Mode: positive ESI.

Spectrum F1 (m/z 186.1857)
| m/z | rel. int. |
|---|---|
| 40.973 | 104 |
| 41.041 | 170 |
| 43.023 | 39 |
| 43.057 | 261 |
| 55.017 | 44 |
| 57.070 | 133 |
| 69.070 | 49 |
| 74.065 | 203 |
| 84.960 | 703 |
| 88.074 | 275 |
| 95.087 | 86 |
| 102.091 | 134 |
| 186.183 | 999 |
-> Fragments with one fitting formula: 88.074 C4H10NO+, 69.070 C5H9+, 57.070 C4H9+. tR 6.6 min.

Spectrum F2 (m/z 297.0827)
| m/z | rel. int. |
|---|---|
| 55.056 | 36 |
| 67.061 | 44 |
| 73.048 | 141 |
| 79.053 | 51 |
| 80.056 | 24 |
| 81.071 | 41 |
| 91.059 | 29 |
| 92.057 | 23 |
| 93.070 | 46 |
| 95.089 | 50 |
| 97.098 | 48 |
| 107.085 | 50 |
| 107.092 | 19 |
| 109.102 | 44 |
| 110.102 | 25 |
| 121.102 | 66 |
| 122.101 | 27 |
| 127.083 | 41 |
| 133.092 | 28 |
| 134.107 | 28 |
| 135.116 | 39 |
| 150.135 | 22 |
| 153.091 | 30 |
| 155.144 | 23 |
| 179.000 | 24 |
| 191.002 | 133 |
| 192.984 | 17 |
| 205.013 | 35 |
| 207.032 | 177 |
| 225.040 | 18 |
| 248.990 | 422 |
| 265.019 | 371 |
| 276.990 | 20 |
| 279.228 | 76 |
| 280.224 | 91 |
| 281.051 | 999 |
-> Likely siloxane background ion. Estimated probability 0.95. tR 6.6 min.

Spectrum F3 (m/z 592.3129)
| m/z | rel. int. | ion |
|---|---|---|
| 57.074 | 14 |  |
| 85.064 | 55 | C5H9O+ |
| 93.066 | 12 |  |
| 131.050 | 69 | C9H7O+ |
| 133.100 | 28 |  |
| 151.112 | 29 |  |
| 161.058 | 38 |  |
| 170.114 | 31 |  |
| 177.051 | 88 |  |
| 179.073 | 48 |  |
| 181.088 | 48 |  |
| 191.068 | 190 |  |
| 193.085 | 50 | C11H13O3+ |
| 196.167 | 50 |  |
| 209.081 | 999 | C11H13O4+ |
| 211.068 | 70 |  |
| 277.205 | 60 |  |
| 277.223 | 119 |  |
| 278.222 | 20 |  |
| 293.139 | 582 | C16H21O5+ |
| 294.247 | 226 |  |
| 295.252 | 165 |  |
| 320.255 | 86 |  |
| 455.219 | 179 |  |
| 532.353 | 28 |  |
-> Tentative composition C31H46NO10+. Estimated probability 0.51. tR 6.7 min.

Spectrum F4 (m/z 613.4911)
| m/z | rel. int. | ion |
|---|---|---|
| 75.045 | 11 |  |
| 107.049 | 65 | C7H7O+ |
| 108.056 | 52 |  |
| 122.067 | 28 |  |
| 131.049 | 43 | C9H7O+ |
| 133.073 | 14 |  |
| 147.080 | 45 | C10H11O+ |
| 163.066 | 48 |  |
| 163.079 | 24 |  |
| 164.078 | 88 |  |
| 223.133 | 37 |  |
| 233.195 | 57 |  |
| 280.261 | 136 |  |
| 307.163 | 44 |  |
| 316.223 | 885 | C18H31NNaO2+ |
| 317.227 | 134 |  |
| 318.242 | 999 |  |
| 318.304 | 445 |  |
| 320.259 | 157 |  |
| 335.228 | 69 | C17H32N2NaO3+ |
| 595.434 | 92 |  |
-> Tentative composition C36H66N2NaO4+. Estimated probability 0.85. tR 6.7 min.

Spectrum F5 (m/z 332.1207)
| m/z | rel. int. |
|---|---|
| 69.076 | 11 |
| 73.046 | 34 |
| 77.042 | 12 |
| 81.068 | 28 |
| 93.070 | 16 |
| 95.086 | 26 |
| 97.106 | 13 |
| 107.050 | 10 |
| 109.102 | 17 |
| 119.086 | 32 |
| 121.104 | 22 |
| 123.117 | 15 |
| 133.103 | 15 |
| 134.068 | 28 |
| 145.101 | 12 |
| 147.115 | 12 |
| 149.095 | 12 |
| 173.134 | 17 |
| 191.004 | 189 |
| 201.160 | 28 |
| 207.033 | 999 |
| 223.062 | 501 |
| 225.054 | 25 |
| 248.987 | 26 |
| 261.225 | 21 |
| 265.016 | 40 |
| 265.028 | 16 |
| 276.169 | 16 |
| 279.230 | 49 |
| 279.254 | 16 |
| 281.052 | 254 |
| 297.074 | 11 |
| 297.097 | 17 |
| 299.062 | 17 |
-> Likely siloxane background ion. Estimated probability 0.95. tR 6.6 min.

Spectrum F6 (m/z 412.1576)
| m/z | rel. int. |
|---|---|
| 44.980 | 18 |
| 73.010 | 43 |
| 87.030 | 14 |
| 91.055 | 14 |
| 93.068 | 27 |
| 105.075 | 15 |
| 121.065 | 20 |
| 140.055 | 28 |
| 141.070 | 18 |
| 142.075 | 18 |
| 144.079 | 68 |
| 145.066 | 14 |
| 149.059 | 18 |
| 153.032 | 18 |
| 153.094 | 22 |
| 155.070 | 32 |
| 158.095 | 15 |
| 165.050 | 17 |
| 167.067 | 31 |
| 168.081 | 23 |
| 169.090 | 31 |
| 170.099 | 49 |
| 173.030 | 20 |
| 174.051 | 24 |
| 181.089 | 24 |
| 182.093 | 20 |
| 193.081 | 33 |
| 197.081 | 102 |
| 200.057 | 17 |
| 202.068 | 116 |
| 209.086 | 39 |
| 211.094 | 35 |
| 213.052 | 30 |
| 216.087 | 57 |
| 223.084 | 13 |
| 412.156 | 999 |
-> Fragments with one fitting formula: 141.070 C11H9+, 91.055 C7H7+. tR 6.6 min.

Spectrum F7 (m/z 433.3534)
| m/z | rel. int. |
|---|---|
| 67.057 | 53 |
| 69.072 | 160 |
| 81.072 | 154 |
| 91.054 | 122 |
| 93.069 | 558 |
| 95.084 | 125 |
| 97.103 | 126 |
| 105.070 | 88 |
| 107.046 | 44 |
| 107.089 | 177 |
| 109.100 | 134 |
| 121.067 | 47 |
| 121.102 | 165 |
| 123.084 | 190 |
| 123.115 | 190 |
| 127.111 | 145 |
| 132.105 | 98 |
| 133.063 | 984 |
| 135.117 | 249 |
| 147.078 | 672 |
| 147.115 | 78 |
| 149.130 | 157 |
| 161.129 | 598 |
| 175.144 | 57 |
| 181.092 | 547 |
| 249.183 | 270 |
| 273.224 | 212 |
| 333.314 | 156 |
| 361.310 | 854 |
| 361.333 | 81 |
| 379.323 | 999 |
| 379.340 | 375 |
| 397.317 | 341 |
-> Tentative composition C24H49O6+. This scan alone may not settle the call. tR 6.6 min.

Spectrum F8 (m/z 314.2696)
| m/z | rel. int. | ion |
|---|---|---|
| 41.045 | 180 |  |
| 43.059 | 118 |  |
| 57.073 | 189 |  |
| 67.056 | 335 |  |
| 69.072 | 108 |  |
| 71.088 | 220 |  |
| 79.056 | 223 | C6H7+ |
| 81.071 | 350 | C6H9+ |
| 83.085 | 155 | C6H11+ |
| 85.067 | 92 |  |
| 91.054 | 191 | C7H7+ |
| 93.070 | 577 | C7H9+ |
| 95.087 | 427 | C7H11+ |
| 97.102 | 216 | C7H13+ |
| 105.070 | 103 | C8H9+ |
| 107.087 | 268 | C8H11+ |
| 109.065 | 126 | C7H9O+ |
| 109.101 | 157 | C8H13+ |
| 121.104 | 308 |  |
| 125.095 | 135 | C8H13O+ loss of C10H23NO2 |
| 135.115 | 163 | C10H15+ loss of C8H21NO3 |
| 141.129 | 286 | C9H17O+ loss of C9H19NO2 |
| 147.115 | 146 |  |
| 149.100 | 184 |  |
| 149.132 | 98 | C11H17+ loss of C7H19NO3 |
| 152.110 | 99 |  |
| 155.142 | 410 | C10H19O+ loss of C8H17NO2 |
| 166.127 | 103 |  |
| 177.167 | 80 |  |
| 183.141 | 325 |  |
| 219.202 | 89 |  |
| 243.213 | 344 | C18H27+ loss of H9NO3 |
| 251.236 | 317 | C17H31O+ loss of CH5NO2 |
| 261.221 | 501 | C18H29O+ loss of 2 H2O + NH3 |
| 279.229 | 999 |  |
| 296.261 | 345 | C18H34NO2+ loss of H2O |
-> Composition C18H36NO3+; not identified further. Estimated probability 0.99. tR 6.6 min.

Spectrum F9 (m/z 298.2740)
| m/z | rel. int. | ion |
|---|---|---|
| 55.057 | 465 |  |
| 57.070 | 128 | C4H9+ |
| 65.040 | 117 | C5H5+ |
| 67.056 | 406 | C5H7+ |
| 69.071 | 523 | C5H9+ |
| 74.047 | 167 |  |
| 77.041 | 128 |  |
| 79.055 | 280 | C6H7+ |
| 81.071 | 999 | C6H9+ |
| 83.087 | 594 | C6H11+ |
| 91.055 | 393 | C7H7+ |
| 93.073 | 117 |  |
| 95.087 | 940 | C7H11+ |
| 97.062 | 227 |  |
| 97.102 | 501 | C7H13+ |
| 105.070 | 198 | C8H9+ loss of C10H27NO2 |
| 107.084 | 251 | C8H11+ loss of C10H25NO2 |
| 109.101 | 441 | C8H13+ loss of C10H23NO2 |
| 111.082 | 153 | C7H11O+ loss of C11H25NO |
| 119.084 | 329 | C9H11+ loss of C9H25NO2 |
| 121.099 | 134 |  |
| 123.118 | 121 | C9H15+ loss of C9H21NO2 |
| 126.093 | 164 | C7H12NO+ loss of C11H24O |
| 131.086 | 167 | C10H11+ loss of C8H25NO2 |
| 133.102 | 364 | C10H13+ loss of C8H23NO2 |
| 135.116 | 479 | C10H15+ loss of C8H21NO2 |
| 137.131 | 227 |  |
| 147.115 | 351 |  |
| 161.131 | 308 | C12H17+ loss of C6H19NO2 |
| 167.145 | 220 | C11H19O+ loss of C7H17NO |
| 175.147 | 225 |  |
| 245.223 | 624 |  |
| 263.238 | 607 | C18H31O+ loss of H2O + NH3 |
| 280.267 | 325 |  |
| 281.230 | 122 |  |
| 282.054 | 408 |  |
-> C18H36NO2+; most likely C18H35NO2 as [M+H]+. No structure assigned. Likely class: Fatty Acyls. Estimated probability 0.78. tR 6.6 min.

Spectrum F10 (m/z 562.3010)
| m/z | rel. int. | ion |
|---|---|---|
| 85.066 | 60 | C5H9O+ |
| 103.055 | 130 | C8H7+ |
| 105.070 | 70 | C8H9+ |
| 115.053 | 31 |  |
| 119.050 | 52 | C8H7O+ |
| 131.050 | 999 | C9H7O+ |
| 133.065 | 124 | C9H9O+ |
| 137.060 | 72 | C8H9O2+ |
| 147.044 | 145 | C9H7O2+ |
| 151.037 | 31 |  |
| 151.074 | 35 |  |
| 161.060 | 655 | C10H9O2+ |
| 162.066 | 67 |  |
| 163.075 | 556 | C10H11O2+ |
| 173.082 | 32 |  |
| 177.057 | 61 | C10H9O3+ |
| 179.069 | 723 | C10H11O3+ |
| 199.075 | 147 | C13H11O2+ |
| 203.086 | 37 |  |
| 231.083 | 90 | C17H11O+ |
| 259.079 | 75 | C11H15O7+ |
| 260.085 | 27 |  |
| 263.127 | 140 | C15H19O4+ |
| 279.107 | 30 |  |
| 281.134 | 30 |  |
| 291.101 | 566 | C19H15O3+ |
| 295.131 | 70 | C19H19O3+ |
| 301.145 | 115 | C18H21O4+ |
| 311.129 | 70 | C19H19O4+ |
| 323.127 | 524 |  |
| 323.195 | 34 |  |
| 393.165 | 627 |  |
| 425.195 | 401 |  |
| 443.210 | 120 |  |
| 527.261 | 38 |  |
| 545.245 | 80 |  |
-> Tentatively COc1cc(C(O)C(COC(=O)CC(C)C)Oc2ccc(C=CCOC(=O)CC(C)C)cc2OC)ccc1O or a related isomer (C30H40O9, [M+NH4]+). Estimated probability 0.51. tR 6.7 min.
Chance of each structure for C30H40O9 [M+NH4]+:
- 0.41 COc1cc(C(O)C(COC(=O)CC(C)C)Oc2ccc(C=CCOC(=O)CC(C)C)cc2OC)ccc1O
- 0.59 something else

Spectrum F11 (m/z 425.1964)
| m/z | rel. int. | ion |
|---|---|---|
| 57.073 | 76 |  |
| 85.065 | 55 | C5H9O+ |
| 105.070 | 122 | C8H9+ |
| 115.057 | 140 |  |
| 119.051 | 39 |  |
| 131.051 | 130 |  |
| 133.064 | 144 | C9H9O+ |
| 137.058 | 202 | C8H9O2+ |
| 143.092 | 57 |  |
| 146.074 | 43 |  |
| 147.045 | 58 | C9H7O2+ |
| 149.058 | 102 | C9H9O2+ |
| 161.058 | 377 | C10H9O2+ |
| 177.058 | 221 |  |
| 179.067 | 167 |  |
| 199.077 | 267 | C13H11O2+ |
| 202.085 | 85 |  |
| 203.090 | 228 | C9H15O5+ |
| 220.089 | 53 |  |
| 231.084 | 172 |  |
| 232.087 | 36 |  |
| 235.115 | 37 |  |
| 237.109 | 110 |  |
| 248.088 | 169 |  |
| 259.076 | 364 |  |
| 260.088 | 154 |  |
| 263.107 | 338 | C18H15O2+ loss of C7H14O4 |
| 276.082 | 139 |  |
| 277.098 | 40 |  |
| 291.103 | 576 | C19H15O3+ loss of C6H14O3 |
| 292.101 | 92 |  |
| 292.118 | 41 |  |
| 301.151 | 103 |  |
| 308.100 | 167 |  |
| 323.130 | 531 | C20H19O4+ loss of C5H10O2 |
| 393.169 | 999 | C24H25O5+ loss of CH4O |
-> C25H29O6+; most likely C25H28O6 as [M+H]+. No structure assigned. Estimated probability 0.77. tR 6.7 min.

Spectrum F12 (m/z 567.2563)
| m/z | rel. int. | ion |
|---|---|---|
| 87.044 | 14 |  |
| 103.055 | 70 | C8H7+ |
| 105.071 | 19 | C8H9+ |
| 115.056 | 12 |  |
| 119.084 | 12 |  |
| 121.100 | 16 |  |
| 131.050 | 461 | C9H7O+ |
| 133.065 | 34 | C9H9O+ |
| 147.044 | 38 | C9H7O2+ |
| 161.060 | 169 | C10H9O2+ |
| 163.075 | 153 | C10H11O2+ |
| 179.070 | 90 | C10H11O3+ |
| 179.088 | 15 |  |
| 185.057 | 82 | C10H10NaO2+ |
| 199.072 | 31 | C11H12NaO2+ |
| 200.047 | 5 |  |
| 201.049 | 26 |  |
| 231.087 | 11 |  |
| 245.221 | 29 |  |
| 253.204 | 23 |  |
| 280.271 | 97 |  |
| 281.264 | 12 |  |
| 291.106 | 87 |  |
| 321.115 | 29 |  |
| 393.157 | 7 |  |
| 393.181 | 29 | C28H25O2+ loss of C2H15NaO7 |
| 465.192 | 212 |  |
| 567.256 | 999 | precursor |
-> Tentatively COc1cc(C(O)C(COC(=O)CC(C)C)Oc2ccc(C=CCOC(=O)CC(C)C)cc2OC)ccc1O (C30H40O9, [M+Na]+). Likely class: Phenols. Estimated probability 0.62. tR 6.7 min.
Chance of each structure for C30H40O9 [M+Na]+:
- 0.62 COc1cc(C(O)C(COC(=O)CC(C)C)Oc2ccc(C=CCOC(=O)CC(C)C)cc2OC)ccc1O
- 0.38 something else

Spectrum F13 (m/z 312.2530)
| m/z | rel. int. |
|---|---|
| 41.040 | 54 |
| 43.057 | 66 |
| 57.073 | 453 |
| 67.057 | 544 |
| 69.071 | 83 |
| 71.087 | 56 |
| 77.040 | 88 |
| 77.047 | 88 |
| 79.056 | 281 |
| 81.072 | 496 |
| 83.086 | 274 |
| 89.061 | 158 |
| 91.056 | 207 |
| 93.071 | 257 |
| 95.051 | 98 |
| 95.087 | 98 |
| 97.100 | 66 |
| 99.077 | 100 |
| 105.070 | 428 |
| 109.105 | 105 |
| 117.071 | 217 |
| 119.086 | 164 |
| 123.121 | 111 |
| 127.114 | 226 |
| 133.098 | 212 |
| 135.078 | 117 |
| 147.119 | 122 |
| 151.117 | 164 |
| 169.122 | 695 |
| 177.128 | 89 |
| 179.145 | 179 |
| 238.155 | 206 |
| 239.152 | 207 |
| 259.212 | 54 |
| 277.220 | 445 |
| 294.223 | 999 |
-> Tentative composition C18H34NO3+. This scan alone may not settle the call. tR 6.6 min.

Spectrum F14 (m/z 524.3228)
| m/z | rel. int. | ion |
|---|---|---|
| 72.086 | 60 |  |
| 86.100 | 132 |  |
| 120.081 | 408 | C8H10N+ |
| 185.164 | 48 | C10H21N2O+ |
| 219.146 | 53 | C8H19N4O3+ |
| 229.133 | 107 | C14H17N2O+ |
| 233.166 | 108 | C14H21N2O+ |
| 247.140 | 446 | C9H19N4O4+ |
| 267.138 | 116 | C18H19O2+ |
| 453.356 | 151 |  |
| 507.301 | 999 | C29H39N4O4+ loss of NH3 |
-> Tentative composition C29H42N5O4+. Estimated probability 0.63. tR 6.7 min.
Chance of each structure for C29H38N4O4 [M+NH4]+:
- 0.46 Mucronine A, CCC(C)C1NC(=O)C(N(C)C)Cc2cc(ccc2OC)C=CNC(=O)C(Cc2ccccc2)NC1=O
- 0.54 something else

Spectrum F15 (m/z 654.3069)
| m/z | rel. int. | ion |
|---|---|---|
| 79.054 | 9 | C6H7+ |
| 105.070 | 30 | C8H9+ |
| 107.049 | 28 | C7H7O+ |
| 121.064 | 57 | C8H9O+ |
| 131.047 | 26 |  |
| 131.086 | 7 | C10H11+ |
| 133.066 | 63 | C9H9O+ |
| 143.086 | 17 | C11H11+ |
| 145.063 | 37 |  |
| 147.078 | 16 |  |
| 147.093 | 12 |  |
| 159.079 | 53 |  |
| 161.099 | 21 |  |
| 163.075 | 177 | C10H11O2+ |
| 171.082 | 34 | C12H11O+ |
| 175.078 | 17 |  |
| 189.092 | 51 | C12H13O2+ |
| 191.105 | 9 | C12H15O2+ |
| 201.094 | 18 |  |
| 215.109 | 19 | C14H15O2+ |
| 219.096 | 10 |  |
| 238.096 | 20 |  |
| 249.091 | 23 | C17H13O2+ |
| 251.107 | 8 | C17H15O2+ |
| 253.122 | 21 | C17H17O2+ |
| 265.128 | 63 | C11H21O7+ |
| 267.100 | 16 | C17H15O3+ |
| 281.119 | 11 | C18H17O3+ |
| 307.131 | 11 | C20H19O3+ |
| 325.144 | 47 | C20H21O4+ |
| 469.191 | 56 |  |
| 471.216 | 21 | C30H31O5+ loss of C9H13NO3 |
| 487.193 | 14 |  |
| 611.417 | 16 |  |
| 619.268 | 158 | C39H39O7+ loss of H2O + NH3 |
| 654.302 | 999 | precursor |
-> Tentative composition C39H44NO8+. This scan alone may not settle the call. Estimated probability 0.76. tR 6.6 min.

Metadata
Source given for the study: unidentified soil organisms
Mass spectrometer: TripleTOF 5600
Method: positive mode, TripleTOF 5600
Material: soil
Study: Nitrogen deposition soil samples
